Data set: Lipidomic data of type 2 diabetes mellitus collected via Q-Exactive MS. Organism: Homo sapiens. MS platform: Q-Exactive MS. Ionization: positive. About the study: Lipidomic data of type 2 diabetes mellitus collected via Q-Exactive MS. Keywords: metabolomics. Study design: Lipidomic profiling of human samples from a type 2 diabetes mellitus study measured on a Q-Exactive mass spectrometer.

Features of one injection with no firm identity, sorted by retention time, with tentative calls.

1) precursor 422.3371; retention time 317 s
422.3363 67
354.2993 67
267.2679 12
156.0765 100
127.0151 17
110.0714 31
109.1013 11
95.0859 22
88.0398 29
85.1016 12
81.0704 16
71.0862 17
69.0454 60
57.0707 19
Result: Ion C24H44N3O3+, likely [M+H]+ of C24H43N3O3; structure open. Estimated probability 0.78.
Annotated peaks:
  m/z 57.0707 C4H9+
  m/z 69.0454 C3H5N2+
  m/z 71.0862 C5H11+
  m/z 81.0704 C6H9+
  m/z 85.1016 C6H13+
  m/z 88.0398 C3H6NO2+
  m/z 95.0859 C7H11+
  m/z 109.1013 C8H13+
  m/z 110.0714 C5H8N3+
  m/z 127.0151 C4H3N2O3+
  m/z 156.0765 C6H10N3O2+
  m/z 422.3363 precursor
Candidates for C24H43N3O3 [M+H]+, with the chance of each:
  CCCCCCCCCCCCCCCCCC(=O)NC(Cn1ccnc1)C(=O)O (in silico) 0.13
  none of these 0.87

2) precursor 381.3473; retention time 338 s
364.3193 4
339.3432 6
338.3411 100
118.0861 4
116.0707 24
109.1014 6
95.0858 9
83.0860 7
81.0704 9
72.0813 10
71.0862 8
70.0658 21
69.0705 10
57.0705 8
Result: Best ion formula, uncertain: C23H45N2O2+.

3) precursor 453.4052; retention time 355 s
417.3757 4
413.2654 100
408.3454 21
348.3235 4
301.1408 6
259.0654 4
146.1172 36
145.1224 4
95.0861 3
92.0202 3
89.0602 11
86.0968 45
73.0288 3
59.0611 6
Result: By mass alone: 89.0602 C4H9O2+, 86.0968 C5H12N+. Commonly read as 86.0968 (leucine or isoleucine immonium), though other structures fit. No confident formula. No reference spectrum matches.

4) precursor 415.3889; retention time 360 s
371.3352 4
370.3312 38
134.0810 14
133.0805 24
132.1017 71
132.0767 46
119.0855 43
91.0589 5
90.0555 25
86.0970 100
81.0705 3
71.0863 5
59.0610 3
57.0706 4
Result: Tentatively 4-methyl-2-(octadecanoylamino)pentanoic acid, CCCCCCCCCCCCCCCCCC(=O)NC(CC(C)C)C(=O)O or a related isomer (C24H47NO3, [M+NH4]+). Estimated probability 0.53.
Annotated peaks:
  m/z 71.0863 C5H11+
  m/z 86.0970 C5H12N+
  m/z 90.0555 C3H8NO2+
  m/z 119.0855 C9H11+
  m/z 132.1017 C6H14NO2+
Candidates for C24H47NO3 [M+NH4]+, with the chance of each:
  4-methyl-2-(octadecanoylamino)pentanoic acid, CCCCCCCCCCCCCCCCCC(=O)NC(CC(C)C)C(=O)O 0.53
  3-methyl-2-(octadecanoylamino)pentanoic acid, CCCCCCCCCCCCCCCCCC(=O)NC(C(=O)O)C(C)CC 0.07
  none of these 0.40

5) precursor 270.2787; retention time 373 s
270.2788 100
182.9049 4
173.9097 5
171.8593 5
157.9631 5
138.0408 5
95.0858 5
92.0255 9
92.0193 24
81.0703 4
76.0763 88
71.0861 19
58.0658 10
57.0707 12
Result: Ion C17H36NO+, likely [M+H]+ of C17H35NO; structure open. Estimated probability 0.75.
Annotated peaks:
  m/z 57.0707 C4H9+
  m/z 58.0658 C3H8N+
  m/z 71.0861 C5H11+
  m/z 76.0763 C3H10NO+
  m/z 81.0703 C6H9+
  m/z 95.0858 C7H11+
  m/z 270.2788 precursor

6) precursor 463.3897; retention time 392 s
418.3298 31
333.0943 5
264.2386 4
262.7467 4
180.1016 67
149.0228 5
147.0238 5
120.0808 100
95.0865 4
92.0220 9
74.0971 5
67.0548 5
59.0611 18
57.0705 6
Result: By mass alone: 120.0808 C8H10N+, 74.0971 C4H12N+, 57.0705 C4H9+. Commonly read as 120.0808 (phenylalanine immonium), though other structures fit. No confident formula. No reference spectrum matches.

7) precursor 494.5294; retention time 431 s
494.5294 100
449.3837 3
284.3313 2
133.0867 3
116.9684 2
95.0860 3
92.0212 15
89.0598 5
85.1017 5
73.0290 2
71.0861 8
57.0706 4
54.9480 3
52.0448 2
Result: By mass alone: 133.0867 C6H13O3+, 95.0860 C7H11+, 89.0598 C4H9O2+, 85.1017 C6H13+, 73.0290 C3H5O2+, 71.0861 C5H11+. Commonly read as 133.0867 (polyethylene glycol unit), 89.0598 (polyethylene glycol unit), though other structures fit. No confident formula. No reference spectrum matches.

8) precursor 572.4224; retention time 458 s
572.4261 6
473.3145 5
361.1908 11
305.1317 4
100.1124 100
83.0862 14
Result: By mass alone: 100.1124 C6H14N+, 83.0862 C6H11+. No confident formula. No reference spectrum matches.

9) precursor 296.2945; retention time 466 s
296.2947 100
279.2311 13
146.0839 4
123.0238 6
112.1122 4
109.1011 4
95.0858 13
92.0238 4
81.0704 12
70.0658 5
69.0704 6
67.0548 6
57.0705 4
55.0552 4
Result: The ion is C19H38NO+. This scan alone may not settle the call. Estimated probability 0.97.
Annotated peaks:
  m/z 55.0552 C4H7+
  m/z 57.0705 C4H9+
  m/z 67.0548 C5H7+
  m/z 69.0704 C5H9+
  m/z 70.0658 C4H8N+
  m/z 81.0704 C6H9+
  m/z 95.0858 C7H11+
  m/z 109.1011 C8H13+
  m/z 112.1122 C7H14N+
  m/z 296.2947 precursor

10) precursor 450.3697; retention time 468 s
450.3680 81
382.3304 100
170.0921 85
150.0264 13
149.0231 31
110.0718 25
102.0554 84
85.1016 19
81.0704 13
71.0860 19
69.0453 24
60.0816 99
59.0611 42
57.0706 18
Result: By mass alone: 110.0718 C5H8N3+, 102.0554 C4H8NO2+, 85.1016 C6H13+, 81.0704 C6H9+, 71.0860 C5H11+, 69.0453 C3H5N2+, 57.0706 C4H9+. Commonly read as 110.0718 (histidine immonium), though other structures fit. No confident formula. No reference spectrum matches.

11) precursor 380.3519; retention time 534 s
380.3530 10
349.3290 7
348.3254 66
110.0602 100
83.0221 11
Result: Ion C24H46NO2+, likely [M+H]+ of C24H45NO2; structure open. Estimated probability 0.84.
Annotated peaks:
  m/z 110.0602 C6H8NO+
  m/z 380.3530 precursor

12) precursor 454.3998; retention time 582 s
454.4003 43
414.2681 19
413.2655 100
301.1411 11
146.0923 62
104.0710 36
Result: By mass alone: 146.0923 C5H12N3O2+, 104.0710 C4H10NO2+. No confident formula. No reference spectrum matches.

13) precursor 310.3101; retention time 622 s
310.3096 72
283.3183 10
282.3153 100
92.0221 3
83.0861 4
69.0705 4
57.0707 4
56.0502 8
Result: Ion C20H40NO+, likely [M+H]+ of C20H39NO; structure open. Estimated probability 0.71.
Annotated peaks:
  m/z 56.0502 C3H6N+
  m/z 57.0707 C4H9+
  m/z 83.0861 C6H11+
  m/z 282.3153 C19H40N+ loss of CO
  m/z 310.3096 precursor

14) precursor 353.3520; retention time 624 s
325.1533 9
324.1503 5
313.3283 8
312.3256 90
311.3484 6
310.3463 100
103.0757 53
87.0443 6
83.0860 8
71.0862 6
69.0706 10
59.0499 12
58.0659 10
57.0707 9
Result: Neutral losses: HNCO to 310.3463. By mass alone: 103.0757 C5H11O2+, 87.0443 C4H7O2+, 83.0860 C6H11+, 71.0862 C5H11+, 69.0706 C5H9+. No confident formula. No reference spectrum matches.

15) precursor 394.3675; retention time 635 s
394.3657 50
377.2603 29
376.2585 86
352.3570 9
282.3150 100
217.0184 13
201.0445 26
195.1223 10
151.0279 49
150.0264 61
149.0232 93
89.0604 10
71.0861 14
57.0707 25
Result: Best ion formula, uncertain: C25H48NO2+. Some main peaks are unassigned, so the spectrum may be mixed.

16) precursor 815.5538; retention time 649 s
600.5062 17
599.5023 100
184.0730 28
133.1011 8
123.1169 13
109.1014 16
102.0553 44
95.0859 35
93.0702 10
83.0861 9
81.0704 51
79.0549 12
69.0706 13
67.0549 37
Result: A weak lead: PS 37:4, C43H76NO10P, [M+NH4]+. Estimated probability 0.58.
Annotated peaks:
  m/z 67.0549 C5H7+
  m/z 69.0706 C5H9+
  m/z 79.0549 C6H7+
  m/z 81.0704 C6H9+
  m/z 83.0861 C6H11+
  m/z 93.0702 C7H9+
  m/z 95.0859 C7H11+
  m/z 102.0553 C4H8NO2+
  m/z 109.1014 C8H13+
  m/z 123.1169 C9H15+
  m/z 133.1011 C10H13+
  m/z 184.0730 C5H15NO4P+
  m/z 599.5023 C34H67N2O6+

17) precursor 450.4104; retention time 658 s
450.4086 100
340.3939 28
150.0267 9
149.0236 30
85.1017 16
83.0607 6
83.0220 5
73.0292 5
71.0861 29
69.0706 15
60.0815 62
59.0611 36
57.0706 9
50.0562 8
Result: By mass alone: 85.1017 C6H13+, 83.0607 C4H7N2+, 73.0292 C3H5O2+, 71.0861 C5H11+, 69.0706 C5H9+, 59.0611 C2H7N2+. No confident formula. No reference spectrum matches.

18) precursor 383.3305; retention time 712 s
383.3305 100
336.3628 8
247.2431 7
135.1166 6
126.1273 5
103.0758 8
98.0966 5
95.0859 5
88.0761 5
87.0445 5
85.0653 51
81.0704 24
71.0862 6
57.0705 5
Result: Best ion formula, uncertain: C27H43O+. Estimated probability 0.65.
Annotated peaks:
  m/z 57.0705 C4H9+
  m/z 71.0862 C5H11+
  m/z 81.0704 C6H9+
  m/z 85.0653 C5H9O+
  m/z 95.0859 C7H11+
  m/z 135.1166 C10H15+
  m/z 247.2431 C18H31+
  m/z 383.3305 precursor
Candidates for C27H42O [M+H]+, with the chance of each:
  3,5-cholestadien-7-one, CC(C)CCCC(C)C1CCC2C3C(=O)C=C4C=CCCC4(C)C3CCC12C 0.13
  Cholest-4,6-Dien-3-One, CC(C)CCCC(C)C1CCC2C3C=CC4=CC(=O)CCC4(C)C3CCC12C 0.09
  CC(C)CCCC(C)C1CCC2C3C(C=O)=C4C=CCCC4(C)C3CCC12C 0.09
  CC(C)CCCC(C)C1CCC2C3CC=C4C(=O)C=CCC4(C)C3CCC12C 0.05
  none of these 0.64

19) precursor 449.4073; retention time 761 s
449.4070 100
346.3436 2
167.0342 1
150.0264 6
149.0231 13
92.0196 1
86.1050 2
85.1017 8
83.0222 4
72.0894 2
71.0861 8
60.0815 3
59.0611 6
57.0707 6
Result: By mass alone: 85.1017 C6H13+, 71.0861 C5H11+, 60.0815 C3H10N+. No confident formula. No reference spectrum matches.

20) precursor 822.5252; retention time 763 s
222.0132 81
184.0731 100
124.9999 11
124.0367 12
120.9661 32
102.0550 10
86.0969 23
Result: Ion C45H77NO10P+, likely [M+H]+ of C45H76NO10P; structure open. Estimated probability 0.87.
Annotated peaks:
  m/z 86.0969 C5H12N+
  m/z 102.0550 C4H8NO2+
  m/z 124.9999 C2H6O4P+
  m/z 184.0731 C5H15NO4P+

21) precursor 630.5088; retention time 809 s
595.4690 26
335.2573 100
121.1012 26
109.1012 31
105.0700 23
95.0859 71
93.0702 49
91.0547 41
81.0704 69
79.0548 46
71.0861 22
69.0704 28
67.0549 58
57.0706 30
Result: The ion is C39H68NO5+. Estimated probability 1.00.
Annotated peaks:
  m/z 57.0706 C4H9+
  m/z 67.0549 C5H7+
  m/z 69.0704 C5H9+
  m/z 71.0861 C5H11+
  m/z 79.0548 C6H7+
  m/z 81.0704 C6H9+
  m/z 91.0547 C7H7+
  m/z 93.0702 C7H9+
  m/z 95.0859 C7H11+
  m/z 105.0700 C8H9+
  m/z 109.1012 C8H13+
  m/z 121.1012 C9H13+

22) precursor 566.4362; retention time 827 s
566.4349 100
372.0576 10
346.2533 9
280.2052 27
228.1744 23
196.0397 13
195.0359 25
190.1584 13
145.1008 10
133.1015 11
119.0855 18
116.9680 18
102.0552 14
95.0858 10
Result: By mass alone: 133.1015 C10H13+, 119.0855 C9H11+, 102.0552 C4H8NO2+, 95.0858 C7H11+. No confident formula. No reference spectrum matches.

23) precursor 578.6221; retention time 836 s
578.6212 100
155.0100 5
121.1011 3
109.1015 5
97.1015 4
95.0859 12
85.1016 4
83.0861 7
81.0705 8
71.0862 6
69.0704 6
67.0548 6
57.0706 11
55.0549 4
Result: By mass alone: 121.1011 C9H13+, 109.1015 C8H13+, 97.1015 C7H13+, 95.0859 C7H11+, 85.1016 C6H13+, 83.0861 C6H11+, 81.0705 C6H9+, 71.0862 C5H11+, 69.0704 C5H9+, 67.0548 C5H7+, 55.0549 C4H7+. No confident formula. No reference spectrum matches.

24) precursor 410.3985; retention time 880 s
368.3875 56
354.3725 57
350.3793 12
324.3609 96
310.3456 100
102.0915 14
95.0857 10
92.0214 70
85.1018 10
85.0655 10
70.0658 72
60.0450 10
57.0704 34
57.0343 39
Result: Neutral losses: C2H4O2 to 350.3793. By mass alone: 102.0915 C5H12NO+, 95.0857 C7H11+, 85.1018 C6H13+, 85.0655 C5H9O+, 70.0658 C4H8N+, 60.0450 C2H6NO+, 57.0704 C4H9+. Commonly read as 70.0658 (proline immonium), though other structures fit. No confident formula. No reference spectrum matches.

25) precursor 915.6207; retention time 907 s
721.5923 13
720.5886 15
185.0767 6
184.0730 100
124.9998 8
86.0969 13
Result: Probably PC 44:10;O, C52H84NO9P, as [M+NH4]+. Estimated probability 0.79.
Annotated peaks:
  m/z 86.0969 C5H12N+
  m/z 124.9998 C2H6O4P+
  m/z 184.0730 C5H15NO4P+

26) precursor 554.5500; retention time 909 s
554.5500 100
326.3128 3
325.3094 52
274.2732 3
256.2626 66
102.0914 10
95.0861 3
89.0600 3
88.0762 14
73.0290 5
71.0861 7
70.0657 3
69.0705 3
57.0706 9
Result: By mass alone: 102.0914 C5H12NO+, 88.0762 C4H10NO+, 73.0290 C3H5O2+, 71.0861 C5H11+, 57.0706 C4H9+. No confident formula. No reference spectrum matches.

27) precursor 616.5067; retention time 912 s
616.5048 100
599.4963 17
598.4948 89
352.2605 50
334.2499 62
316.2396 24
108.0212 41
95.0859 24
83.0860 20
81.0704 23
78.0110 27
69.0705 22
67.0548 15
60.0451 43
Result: By mass alone: 95.0859 C7H11+, 83.0860 C6H11+, 81.0704 C6H9+, 69.0705 C5H9+, 67.0548 C5H7+. No confident formula. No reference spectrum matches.

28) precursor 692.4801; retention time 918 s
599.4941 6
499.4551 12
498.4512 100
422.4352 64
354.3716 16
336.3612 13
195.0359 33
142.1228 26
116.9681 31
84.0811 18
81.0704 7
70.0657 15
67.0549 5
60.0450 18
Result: By mass alone: 142.1228 C8H16NO+, 84.0811 C5H10N+, 81.0704 C6H9+, 70.0657 C4H8N+, 67.0549 C5H7+, 60.0450 C2H6NO+. Commonly read as 84.0811 (lysine or pipecolate immonium), 70.0657 (proline immonium), though other structures fit. No confident formula. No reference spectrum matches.

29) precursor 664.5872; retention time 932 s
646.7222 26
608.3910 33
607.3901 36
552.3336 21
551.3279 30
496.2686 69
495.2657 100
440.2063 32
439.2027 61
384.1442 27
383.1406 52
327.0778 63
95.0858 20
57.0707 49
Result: By mass alone: 95.0858 C7H11+. No confident formula. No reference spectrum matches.
